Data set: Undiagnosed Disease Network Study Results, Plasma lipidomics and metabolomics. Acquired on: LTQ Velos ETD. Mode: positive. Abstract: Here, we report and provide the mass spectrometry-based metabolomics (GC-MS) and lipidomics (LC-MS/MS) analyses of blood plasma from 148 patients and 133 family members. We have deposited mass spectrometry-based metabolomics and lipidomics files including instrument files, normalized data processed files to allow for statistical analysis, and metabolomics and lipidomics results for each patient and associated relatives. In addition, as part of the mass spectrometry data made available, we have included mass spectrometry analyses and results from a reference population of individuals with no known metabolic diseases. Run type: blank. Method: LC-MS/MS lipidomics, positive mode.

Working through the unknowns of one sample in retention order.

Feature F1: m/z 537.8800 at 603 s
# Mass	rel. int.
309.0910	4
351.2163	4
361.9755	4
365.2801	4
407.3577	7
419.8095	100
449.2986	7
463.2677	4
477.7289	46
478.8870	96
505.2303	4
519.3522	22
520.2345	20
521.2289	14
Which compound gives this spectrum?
Likely inorganic or metal-containing ion. (p = 0.80)

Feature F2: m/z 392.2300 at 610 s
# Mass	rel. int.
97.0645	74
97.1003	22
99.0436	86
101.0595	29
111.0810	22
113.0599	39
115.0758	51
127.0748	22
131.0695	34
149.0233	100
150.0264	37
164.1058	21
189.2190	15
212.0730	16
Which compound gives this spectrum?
Small ions: 115.0758 C6H11O2+, 113.0599 C6H9O2+, 101.0595 C5H9O2+, 99.0436 C5H7O2+, 97.0645 C6H9O+. No confident formula. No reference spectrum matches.

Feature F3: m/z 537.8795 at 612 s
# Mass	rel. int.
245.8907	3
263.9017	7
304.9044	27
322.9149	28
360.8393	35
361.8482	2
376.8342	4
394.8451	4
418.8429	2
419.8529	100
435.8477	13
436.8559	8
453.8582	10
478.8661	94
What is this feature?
Likely inorganic or metal-containing ion. (p = 0.80)

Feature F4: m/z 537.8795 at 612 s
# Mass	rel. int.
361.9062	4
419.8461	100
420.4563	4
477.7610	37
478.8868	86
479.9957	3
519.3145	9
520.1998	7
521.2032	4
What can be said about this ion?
Likely inorganic or metal-containing ion. (p = 0.65)

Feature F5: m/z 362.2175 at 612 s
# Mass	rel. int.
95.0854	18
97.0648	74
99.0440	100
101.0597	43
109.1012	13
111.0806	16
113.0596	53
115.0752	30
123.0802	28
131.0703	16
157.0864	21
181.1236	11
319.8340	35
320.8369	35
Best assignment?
Likely formula C17H28O7 ([M+NH4]+, ion C17H32NO7+). (p = 0.77).
Peak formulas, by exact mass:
- 95.0854 C7H11+
- 97.0648 C6H9O+
- 99.0440 C5H7O2+
- 101.0597 C5H9O2+
- 109.1012 C8H13+
- 111.0806 C7H11O+
- 113.0596 C6H9O2+
- 115.0752 C6H11O2+
- 123.0802 C8H11O+
- 131.0703 C6H11O3+
- 157.0864 C8H13O3+

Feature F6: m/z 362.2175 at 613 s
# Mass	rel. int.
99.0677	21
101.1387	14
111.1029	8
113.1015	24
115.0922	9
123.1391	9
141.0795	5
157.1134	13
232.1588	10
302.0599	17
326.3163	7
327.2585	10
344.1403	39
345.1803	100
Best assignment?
Ion formula C17H32NO7+; adduct and structure open. This scan alone may not settle the call.

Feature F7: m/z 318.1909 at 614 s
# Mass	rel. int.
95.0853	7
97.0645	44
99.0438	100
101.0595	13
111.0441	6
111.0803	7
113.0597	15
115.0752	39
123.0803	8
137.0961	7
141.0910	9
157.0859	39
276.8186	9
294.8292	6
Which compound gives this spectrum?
Likely formula C15H24O6 ([M+NH4]+, ion C15H28NO6+). (p = 0.87).
Chance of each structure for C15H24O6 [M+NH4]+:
- 11% CC=COC1C(C2COC(C)(C)O2)OC2OC(C)(C)OC21
- 89% other
Peak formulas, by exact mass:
- 95.0853 C7H11+
- 97.0645 C6H9O+
- 99.0438 C5H7O2+
- 101.0595 C5H9O2+
- 111.0441 C6H7O2+
- 111.0803 C7H11O+
- 113.0597 C6H9O2+
- 115.0752 C6H11O2+
- 123.0803 C8H11O+
- 137.0961 C9H13O+
- 141.0910 C8H13O2+
- 157.0859 C8H13O3+

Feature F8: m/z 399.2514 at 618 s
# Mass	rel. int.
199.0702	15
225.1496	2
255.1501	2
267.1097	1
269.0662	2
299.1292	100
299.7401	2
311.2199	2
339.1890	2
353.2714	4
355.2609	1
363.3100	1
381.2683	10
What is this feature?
Ion formula C18H40O7P+; adduct and structure open. This scan alone may not settle the call. Much of the strong signal is not assigned to this ion.

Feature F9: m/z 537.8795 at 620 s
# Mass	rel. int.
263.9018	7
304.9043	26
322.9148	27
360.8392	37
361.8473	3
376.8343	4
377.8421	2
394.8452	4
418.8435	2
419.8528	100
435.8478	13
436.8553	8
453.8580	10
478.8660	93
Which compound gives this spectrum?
Likely inorganic or metal-containing ion. (p = 0.80)

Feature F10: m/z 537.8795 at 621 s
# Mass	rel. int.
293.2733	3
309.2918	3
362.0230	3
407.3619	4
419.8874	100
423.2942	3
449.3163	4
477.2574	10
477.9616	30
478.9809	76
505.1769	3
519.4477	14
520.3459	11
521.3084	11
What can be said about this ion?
Likely inorganic or metal-containing ion. This scan alone may not settle the call. (p = 0.78)

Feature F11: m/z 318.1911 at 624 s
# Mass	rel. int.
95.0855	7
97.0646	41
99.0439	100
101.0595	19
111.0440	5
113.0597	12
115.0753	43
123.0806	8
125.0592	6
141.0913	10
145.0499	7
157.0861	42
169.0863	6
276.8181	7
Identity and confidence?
Likely formula C15H24O6 ([M+NH4]+, ion C15H28NO6+). (p = 0.87).
Chance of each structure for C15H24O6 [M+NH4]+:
- 11% CC=COC1C(C2COC(C)(C)O2)OC2OC(C)(C)OC21
- 89% other
Peak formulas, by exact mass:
- 95.0855 C7H11+
- 97.0646 C6H9O+
- 99.0439 C5H7O2+
- 101.0595 C5H9O2+
- 111.0440 C6H7O2+
- 113.0597 C6H9O2+
- 115.0753 C6H11O2+
- 123.0806 C8H11O+
- 125.0592 C7H9O2+
- 141.0913 C8H13O2+
- 145.0499 C6H9O4+
- 157.0861 C8H13O3+
- 169.0863 C9H13O3+

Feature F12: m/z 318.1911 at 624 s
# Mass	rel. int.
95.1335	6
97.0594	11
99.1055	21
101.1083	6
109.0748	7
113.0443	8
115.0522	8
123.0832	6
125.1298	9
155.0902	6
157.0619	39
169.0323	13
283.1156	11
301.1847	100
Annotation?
Ion formula C15H28NO6+; adduct and structure open. This scan alone may not settle the call. Much of the strong signal is not assigned to this ion.

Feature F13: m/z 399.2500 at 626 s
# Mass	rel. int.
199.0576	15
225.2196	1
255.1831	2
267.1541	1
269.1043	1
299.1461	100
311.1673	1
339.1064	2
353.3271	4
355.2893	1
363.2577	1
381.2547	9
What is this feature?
Ion formula C18H40O7P+; adduct and structure open. This scan alone may not settle the call. Much of the strong signal is not assigned to this ion.

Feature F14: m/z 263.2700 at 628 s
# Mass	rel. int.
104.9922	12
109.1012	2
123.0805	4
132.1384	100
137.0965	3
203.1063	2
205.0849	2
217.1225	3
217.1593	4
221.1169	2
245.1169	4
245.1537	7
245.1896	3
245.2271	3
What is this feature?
Ion formula probably C14H35N2O2+. (p = 0.74).
Peak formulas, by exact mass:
- 132.1384 C7H18NO+

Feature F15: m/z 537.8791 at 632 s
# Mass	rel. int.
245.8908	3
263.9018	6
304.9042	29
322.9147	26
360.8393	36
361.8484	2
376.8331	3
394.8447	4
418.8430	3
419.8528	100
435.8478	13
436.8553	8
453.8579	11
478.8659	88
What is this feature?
Likely inorganic or metal-containing ion. (p = 0.80)

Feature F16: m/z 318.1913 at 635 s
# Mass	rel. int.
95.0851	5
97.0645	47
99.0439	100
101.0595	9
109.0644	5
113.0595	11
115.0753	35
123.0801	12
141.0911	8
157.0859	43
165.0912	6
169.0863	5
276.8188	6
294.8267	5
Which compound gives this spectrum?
Likely formula C15H24O6 ([M+NH4]+, ion C15H28NO6+). (p = 0.86).
Chance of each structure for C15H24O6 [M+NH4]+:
- 11% CC=COC1C(C2COC(C)(C)O2)OC2OC(C)(C)OC21
- 89% other
Peak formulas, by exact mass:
- 95.0851 C7H11+
- 97.0645 C6H9O+
- 99.0439 C5H7O2+
- 101.0595 C5H9O2+
- 109.0644 C7H9O+
- 113.0595 C6H9O2+
- 115.0753 C6H11O2+
- 123.0801 C8H11O+
- 141.0911 C8H13O2+
- 157.0859 C8H13O3+
- 165.0912 C10H13O2+
- 169.0863 C9H13O3+

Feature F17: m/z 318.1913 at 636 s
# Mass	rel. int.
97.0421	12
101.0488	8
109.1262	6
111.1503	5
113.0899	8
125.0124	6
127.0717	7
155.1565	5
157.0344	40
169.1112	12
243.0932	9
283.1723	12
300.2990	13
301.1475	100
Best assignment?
Ion formula C15H28NO6+; adduct and structure open. This scan alone may not settle the call. Much of the strong signal is not assigned to this ion.

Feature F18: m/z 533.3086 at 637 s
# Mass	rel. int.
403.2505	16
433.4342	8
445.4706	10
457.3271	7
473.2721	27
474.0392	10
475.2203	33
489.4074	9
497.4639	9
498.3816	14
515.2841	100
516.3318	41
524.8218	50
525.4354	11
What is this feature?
Ion formula probably C30H45O8+. This scan alone may not settle the call.

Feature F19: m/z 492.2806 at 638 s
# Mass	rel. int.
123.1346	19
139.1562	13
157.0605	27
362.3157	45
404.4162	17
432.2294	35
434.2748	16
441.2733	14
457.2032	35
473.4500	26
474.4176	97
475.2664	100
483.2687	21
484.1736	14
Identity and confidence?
Small ions: 157.0605 C6H9N2O3+. No confident formula. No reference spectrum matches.

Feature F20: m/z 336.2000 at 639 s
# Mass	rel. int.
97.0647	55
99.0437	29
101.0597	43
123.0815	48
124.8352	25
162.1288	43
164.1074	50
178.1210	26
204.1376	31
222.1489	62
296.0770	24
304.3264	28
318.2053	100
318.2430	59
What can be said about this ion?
Small ions: 164.1074 C10H14NO+, 101.0597 C5H9O2+, 99.0437 C5H7O2+, 97.0647 C6H9O+. No confident formula. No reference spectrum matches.

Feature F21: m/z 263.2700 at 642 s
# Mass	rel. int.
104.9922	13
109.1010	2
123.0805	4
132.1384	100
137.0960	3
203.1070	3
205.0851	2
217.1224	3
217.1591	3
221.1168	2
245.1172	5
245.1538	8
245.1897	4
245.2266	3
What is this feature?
Ion formula probably C14H35N2O2+. (p = 0.74).
Peak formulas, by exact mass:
- 132.1384 C7H18NO+

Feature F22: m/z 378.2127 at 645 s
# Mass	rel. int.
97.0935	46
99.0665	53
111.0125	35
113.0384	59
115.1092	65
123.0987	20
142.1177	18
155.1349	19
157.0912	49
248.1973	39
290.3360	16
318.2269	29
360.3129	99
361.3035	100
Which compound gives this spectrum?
Small ions: 113.0384 C9H5+, 99.0665 C3H7N4+. No confident formula. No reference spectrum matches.

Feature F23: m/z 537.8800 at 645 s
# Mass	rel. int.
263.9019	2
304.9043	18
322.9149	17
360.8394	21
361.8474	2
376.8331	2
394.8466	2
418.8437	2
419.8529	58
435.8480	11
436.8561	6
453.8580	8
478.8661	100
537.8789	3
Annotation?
Likely inorganic or metal-containing ion. (p = 0.80)

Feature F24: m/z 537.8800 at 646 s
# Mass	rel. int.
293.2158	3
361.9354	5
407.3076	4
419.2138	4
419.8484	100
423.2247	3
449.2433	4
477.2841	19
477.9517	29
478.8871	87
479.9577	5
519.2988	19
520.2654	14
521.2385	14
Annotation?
Likely inorganic or metal-containing ion. (p = 0.80)

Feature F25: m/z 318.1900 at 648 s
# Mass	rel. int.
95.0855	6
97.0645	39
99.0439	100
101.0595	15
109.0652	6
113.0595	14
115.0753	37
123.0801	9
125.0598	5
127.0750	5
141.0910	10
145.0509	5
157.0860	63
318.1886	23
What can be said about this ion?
Likely formula C15H24O6 ([M+NH4]+, ion C15H28NO6+). (p = 0.87).
Chance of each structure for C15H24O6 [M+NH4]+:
- 11% CC=COC1C(C2COC(C)(C)O2)OC2OC(C)(C)OC21
- 89% other
Peak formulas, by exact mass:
- 95.0855 C7H11+
- 97.0645 C6H9O+
- 99.0439 C5H7O2+
- 101.0595 C5H9O2+
- 109.0652 C7H9O+
- 113.0595 C6H9O2+
- 115.0753 C6H11O2+
- 123.0801 C8H11O+
- 125.0598 C7H9O2+
- 127.0750 C7H11O2+
- 141.0910 C8H13O2+
- 157.0860 C8H13O3+
- 318.1886 precursor

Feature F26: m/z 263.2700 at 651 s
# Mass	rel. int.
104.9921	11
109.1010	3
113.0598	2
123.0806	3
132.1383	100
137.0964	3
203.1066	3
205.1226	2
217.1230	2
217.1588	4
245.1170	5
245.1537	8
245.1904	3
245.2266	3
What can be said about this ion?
Ion formula probably C14H35N2O2+. (p = 0.74).
Peak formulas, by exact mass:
- 132.1383 C7H18NO+

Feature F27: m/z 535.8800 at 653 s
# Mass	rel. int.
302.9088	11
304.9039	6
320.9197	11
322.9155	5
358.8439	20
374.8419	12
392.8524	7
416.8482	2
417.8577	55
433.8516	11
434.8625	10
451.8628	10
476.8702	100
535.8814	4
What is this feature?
Likely inorganic or metal-containing ion. (p = 0.80)

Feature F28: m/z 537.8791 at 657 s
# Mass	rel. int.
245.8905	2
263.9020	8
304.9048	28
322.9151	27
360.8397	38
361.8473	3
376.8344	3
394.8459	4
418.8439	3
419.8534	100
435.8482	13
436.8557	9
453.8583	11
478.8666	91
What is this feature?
Likely inorganic or metal-containing ion. (p = 0.80)

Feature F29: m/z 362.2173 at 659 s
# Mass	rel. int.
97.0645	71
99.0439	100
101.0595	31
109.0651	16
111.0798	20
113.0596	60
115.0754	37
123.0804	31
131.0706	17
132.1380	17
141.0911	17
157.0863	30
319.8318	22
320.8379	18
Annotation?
Likely formula C17H28O7 ([M+NH4]+, ion C17H32NO7+). (p = 0.79).
Peak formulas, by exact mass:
- 97.0645 C6H9O+
- 99.0439 C5H7O2+
- 101.0595 C5H9O2+
- 109.0651 C7H9O+
- 111.0798 C7H11O+
- 113.0596 C6H9O2+
- 115.0754 C6H11O2+
- 123.0804 C8H11O+
- 131.0706 C6H11O3+
- 141.0911 C8H13O2+
- 157.0863 C8H13O3+
